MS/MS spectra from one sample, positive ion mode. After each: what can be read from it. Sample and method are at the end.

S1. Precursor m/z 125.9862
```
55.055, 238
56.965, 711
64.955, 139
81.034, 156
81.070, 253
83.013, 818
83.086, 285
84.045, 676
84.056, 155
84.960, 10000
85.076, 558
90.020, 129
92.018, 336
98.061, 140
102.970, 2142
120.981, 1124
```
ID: Reads as calcium adduct ion (CaC3H4NO2+). It comes off at 7.3 min.

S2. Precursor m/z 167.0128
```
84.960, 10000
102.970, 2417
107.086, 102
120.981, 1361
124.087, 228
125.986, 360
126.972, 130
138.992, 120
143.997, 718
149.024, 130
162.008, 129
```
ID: Likely inorganic or metal-containing ion. It comes off at 7.3 min.

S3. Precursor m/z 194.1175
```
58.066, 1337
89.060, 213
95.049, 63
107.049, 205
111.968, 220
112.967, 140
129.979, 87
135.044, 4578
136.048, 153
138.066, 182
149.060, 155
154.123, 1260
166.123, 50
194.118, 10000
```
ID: [M]+ of C11H16NO2; best candidate, uncertain: (4-carboxyphenyl)methyl-trimethylazanium, C[N+](C)(C)Cc1ccc(C(=O)O)cc1. It comes off at 7.3 min.
Candidates for C11H16NO2 [M]+, with the chance of each: (4-carboxyphenyl)methyl-trimethylazanium, C[N+](C)(C)Cc1ccc(C(=O)O)cc1: 0.56 | (3-carboxyphenyl)methyl-trimethylazanium, C[N+](C)(C)Cc1cccc(C(=O)O)c1: 0.06 | other: 0.38
Peak formulas, by exact mass: 58.066 C3H8N+ (loss of C8H8O2) | 107.049 C7H7O+ (loss of C4H9NO) | 135.044 C8H7O2+ (loss of C3H9N) | 194.118 C11H16NO2+ (precursor)

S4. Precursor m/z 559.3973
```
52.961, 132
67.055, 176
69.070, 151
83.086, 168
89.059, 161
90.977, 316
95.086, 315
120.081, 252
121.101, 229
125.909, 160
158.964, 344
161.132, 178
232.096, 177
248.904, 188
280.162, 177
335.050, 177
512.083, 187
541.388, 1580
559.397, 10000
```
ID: Neutral losses: H2O to 541.388. Fragments with one fitting formula: 161.132 C12H17+, 121.101 C9H13+, 120.081 C8H10N+, 95.086 C7H11+, 89.059 C4H9O2+, 83.086 C6H11+, 69.070 C5H9+, 67.055 C5H7+. It comes off at 7.3 min.

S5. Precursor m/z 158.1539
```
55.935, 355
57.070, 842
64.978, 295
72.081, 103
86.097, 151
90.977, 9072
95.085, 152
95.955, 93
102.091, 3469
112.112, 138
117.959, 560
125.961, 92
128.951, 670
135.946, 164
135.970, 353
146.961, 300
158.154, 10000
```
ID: Likely formula C9H19NO ([M+H]+, ion C9H20NO+). It comes off at 7.3 min.

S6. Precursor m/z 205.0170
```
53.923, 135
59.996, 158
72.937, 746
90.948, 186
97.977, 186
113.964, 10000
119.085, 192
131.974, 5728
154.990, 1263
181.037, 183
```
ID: Likely inorganic or metal-containing ion. It comes off at 7.4 min.

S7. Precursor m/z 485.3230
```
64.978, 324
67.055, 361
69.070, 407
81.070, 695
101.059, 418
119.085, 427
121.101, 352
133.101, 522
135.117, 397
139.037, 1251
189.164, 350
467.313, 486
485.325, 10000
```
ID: Tentative composition C28H46NaO5+. This ion alone may not settle the call. It comes off at 7.5 min.
Peak formulas, by exact mass: 67.055 C5H7+ | 69.070 C5H9+ | 81.070 C6H9+ | 101.059 C5H9O2+ | 119.085 C9H11+ | 121.101 C9H13+ | 133.101 C10H13+ | 135.117 C10H15+ | 139.037 C5H8NaO3+ | 189.164 C14H21+ | 467.313 C28H44NaO4+ (loss of H2O) | 485.325 C28H46NaO5+ (precursor)

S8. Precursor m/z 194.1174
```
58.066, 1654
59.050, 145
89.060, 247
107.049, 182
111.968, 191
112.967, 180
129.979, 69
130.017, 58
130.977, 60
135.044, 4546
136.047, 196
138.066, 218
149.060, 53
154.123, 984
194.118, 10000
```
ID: [M]+ of C11H16NO2; best candidate, uncertain: (4-carboxyphenyl)methyl-trimethylazanium, C[N+](C)(C)Cc1ccc(C(=O)O)cc1. It comes off at 7.6 min.
Candidates for C11H16NO2 [M]+, with the chance of each: (4-carboxyphenyl)methyl-trimethylazanium, C[N+](C)(C)Cc1ccc(C(=O)O)cc1: 0.56 | (3-carboxyphenyl)methyl-trimethylazanium, C[N+](C)(C)Cc1cccc(C(=O)O)c1: 0.06 | other: 0.38
Peak formulas, by exact mass: 58.066 C3H8N+ (loss of C8H8O2) | 107.049 C7H7O+ (loss of C4H9NO) | 135.044 C8H7O2+ (loss of C3H9N) | 194.118 C11H16NO2+ (precursor)

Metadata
Organism or sample type: Homo sapiens
Instrument: Q Exactive
Material: stool
Method: C18 RP UHPLC positive, Q Exactive
Treatment: stored dry (no buffer)
Data set: Neurogerm Core buffer-stored samples.
MassIVE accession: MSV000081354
